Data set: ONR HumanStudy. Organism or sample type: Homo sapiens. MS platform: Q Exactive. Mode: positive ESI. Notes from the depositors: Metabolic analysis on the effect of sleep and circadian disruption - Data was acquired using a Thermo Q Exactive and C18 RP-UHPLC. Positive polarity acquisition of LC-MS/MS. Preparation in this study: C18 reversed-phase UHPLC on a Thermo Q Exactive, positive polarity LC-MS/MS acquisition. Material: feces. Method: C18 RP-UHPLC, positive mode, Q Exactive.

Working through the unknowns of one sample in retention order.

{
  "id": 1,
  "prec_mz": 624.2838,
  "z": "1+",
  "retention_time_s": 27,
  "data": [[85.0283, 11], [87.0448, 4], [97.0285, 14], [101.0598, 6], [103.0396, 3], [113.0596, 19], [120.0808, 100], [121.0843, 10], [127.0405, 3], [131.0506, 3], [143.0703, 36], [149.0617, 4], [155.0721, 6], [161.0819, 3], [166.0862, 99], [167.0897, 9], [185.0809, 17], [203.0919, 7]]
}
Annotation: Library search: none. No confident formula. Low-mass fragments fit 120.0808 C8H10N+, 85.0283 C4H5O2+. Often a marker: 120.0808 (phenylalanine immonium); isomers are possible.

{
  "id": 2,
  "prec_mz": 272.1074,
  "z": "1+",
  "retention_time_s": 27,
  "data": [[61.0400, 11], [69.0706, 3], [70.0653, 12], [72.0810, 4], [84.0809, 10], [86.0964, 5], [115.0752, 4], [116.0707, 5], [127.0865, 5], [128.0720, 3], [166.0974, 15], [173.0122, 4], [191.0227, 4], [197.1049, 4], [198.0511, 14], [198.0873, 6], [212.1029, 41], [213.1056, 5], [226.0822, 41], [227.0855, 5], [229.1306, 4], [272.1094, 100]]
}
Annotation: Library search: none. No confident formula. Low-mass fragments fit 116.0707 C5H10NO2+, 86.0964 C5H12N+, 84.0809 C5H10N+, 72.0810 C4H10N+, 70.0653 C4H8N+, 69.0706 C5H9+. Often a marker: 84.0809 (lysine or pipecolate immonium), 70.0653 (proline immonium); isomers are possible.

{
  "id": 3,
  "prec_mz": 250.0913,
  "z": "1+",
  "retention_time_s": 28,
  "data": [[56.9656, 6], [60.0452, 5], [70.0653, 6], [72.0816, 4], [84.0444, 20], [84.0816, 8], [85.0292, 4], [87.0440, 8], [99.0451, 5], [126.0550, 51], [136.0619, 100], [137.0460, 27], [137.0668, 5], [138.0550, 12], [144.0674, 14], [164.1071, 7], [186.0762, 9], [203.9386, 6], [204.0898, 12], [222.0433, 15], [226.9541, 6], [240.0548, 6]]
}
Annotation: Tentative composition C9H16NO7+.

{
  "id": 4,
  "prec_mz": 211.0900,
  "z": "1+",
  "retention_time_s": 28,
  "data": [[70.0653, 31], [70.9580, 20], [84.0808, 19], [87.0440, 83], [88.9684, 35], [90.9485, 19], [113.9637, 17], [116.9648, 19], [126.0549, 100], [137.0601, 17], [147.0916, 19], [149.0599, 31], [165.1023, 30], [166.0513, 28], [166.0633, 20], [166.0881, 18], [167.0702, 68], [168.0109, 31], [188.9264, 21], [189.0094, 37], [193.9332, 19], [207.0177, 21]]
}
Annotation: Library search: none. No confident formula. Low-mass fragments fit 84.0808 C5H10N+, 70.0653 C4H8N+. Often a marker: 84.0808 (lysine or pipecolate immonium), 70.0653 (proline immonium); isomers are possible.

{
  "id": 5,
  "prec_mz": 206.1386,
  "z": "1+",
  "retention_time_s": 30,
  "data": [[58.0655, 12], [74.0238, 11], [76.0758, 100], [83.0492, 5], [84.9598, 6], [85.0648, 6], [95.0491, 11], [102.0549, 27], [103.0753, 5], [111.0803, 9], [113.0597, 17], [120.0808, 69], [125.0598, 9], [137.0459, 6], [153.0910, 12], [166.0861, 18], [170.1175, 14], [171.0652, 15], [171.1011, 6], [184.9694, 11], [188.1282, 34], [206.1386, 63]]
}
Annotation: [M+H]+ of C9H19NO4, probably Dexpanthenol, CC(C)(CO)C(O)C(=O)NCCCO. Likely class: Fatty Acyls.
Fragment ions: 58.0655 C3H8N+ (loss of C6H12O4) | 74.0238 C2H4NO2+ (loss of C7H16O2) | 76.0758 C3H10NO+ (loss of C6H10O3) | 83.0492 C5H7O+ (loss of C4H13NO3) | 85.0648 C5H9O+ (loss of C4H11NO3) | 95.0491 C6H7O+ (loss of C3H13NO3) | 102.0549 C4H8NO2+ (*C(=O)NCCCO) | 103.0753 C5H11O2+ (*C(O)C(C)(C)CO) | 111.0803 C7H11O+ (loss of C2H9NO3) | 113.0597 C6H9O2+ (loss of C3H11NO2) | 120.0808 C8H10N+ (loss of CH10O4) | 125.0598 C7H9O2+ (loss of C2H11NO2) | 153.0910 C9H13O2+ (loss of 2 H2O + NH3) | 170.1175 C9H16NO2+ (loss of 2 H2O) | 171.1011 C9H15O3+ (loss of H2O + NH3) | 188.1282 C9H18NO3+ (loss of H2O) | 206.1386 C9H20NO4+ precursor
Structure candidates for C9H19NO4 [M+H]+, most likely first: Dexpanthenol, CC(C)(CO)C(O)C(=O)NCCCO 79% | something else 21%

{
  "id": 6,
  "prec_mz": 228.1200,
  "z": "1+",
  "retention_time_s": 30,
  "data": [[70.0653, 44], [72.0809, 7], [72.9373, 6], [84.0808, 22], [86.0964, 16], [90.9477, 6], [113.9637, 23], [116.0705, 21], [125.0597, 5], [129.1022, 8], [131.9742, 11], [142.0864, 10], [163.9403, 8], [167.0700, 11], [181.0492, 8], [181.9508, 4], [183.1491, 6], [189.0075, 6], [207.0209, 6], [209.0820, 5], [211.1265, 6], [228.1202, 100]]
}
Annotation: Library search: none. No confident formula. Low-mass fragments fit 116.0705 C5H10NO2+, 86.0964 C5H12N+, 84.0808 C5H10N+, 72.0809 C4H10N+, 70.0653 C4H8N+. Often a marker: 86.0964 (leucine or isoleucine immonium), 84.0808 (lysine or pipecolate immonium), 70.0653 (proline immonium); isomers are possible.

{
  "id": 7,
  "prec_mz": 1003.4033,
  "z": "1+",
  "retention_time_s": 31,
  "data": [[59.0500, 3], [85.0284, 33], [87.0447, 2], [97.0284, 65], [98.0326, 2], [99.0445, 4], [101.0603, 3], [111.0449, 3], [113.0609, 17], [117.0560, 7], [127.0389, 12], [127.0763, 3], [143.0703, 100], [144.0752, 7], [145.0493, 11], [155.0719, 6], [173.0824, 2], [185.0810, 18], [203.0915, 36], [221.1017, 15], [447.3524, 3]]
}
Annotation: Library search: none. No confident formula. Low-mass fragments fit 113.0609 C6H9O2+, 85.0284 C4H5O2+.

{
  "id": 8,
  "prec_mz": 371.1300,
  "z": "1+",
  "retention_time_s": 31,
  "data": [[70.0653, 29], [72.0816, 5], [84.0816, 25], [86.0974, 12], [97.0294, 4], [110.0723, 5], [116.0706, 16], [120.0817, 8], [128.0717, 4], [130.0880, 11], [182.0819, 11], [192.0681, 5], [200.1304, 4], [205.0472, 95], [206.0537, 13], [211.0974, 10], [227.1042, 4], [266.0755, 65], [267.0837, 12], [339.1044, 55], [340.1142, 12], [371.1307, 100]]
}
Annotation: Tentatively Porfiromycin, COC12C(COC(N)=O)C3=C(C(=O)C(C)=C(N)C3=O)N1CC1C2N1C or a related isomer (C16H20N4O5, [M+Na]+). This scan alone may not settle the call.
Fragment ions: 70.0653 C4H8N+ | 72.0816 C4H10N+ | 84.0816 C5H10N+ | 86.0974 C5H12N+ | 97.0294 C5H5O2+ | 116.0706 C5H10NO2+ | 120.0817 C8H10N+ | 128.0717 C6H10NO2+ | 182.0819 C9H12NO3+ (loss of C7H8N3NaO2) | 206.0537 C7H9N3NaO3+ (loss of C9H11NO2) | 267.0837 C12H12N4NaO2+ (loss of C4H8O3) | 339.1044 C15H16N4NaO4+ (loss of CH4O) | 371.1307 C16H20N4NaO5+ precursor
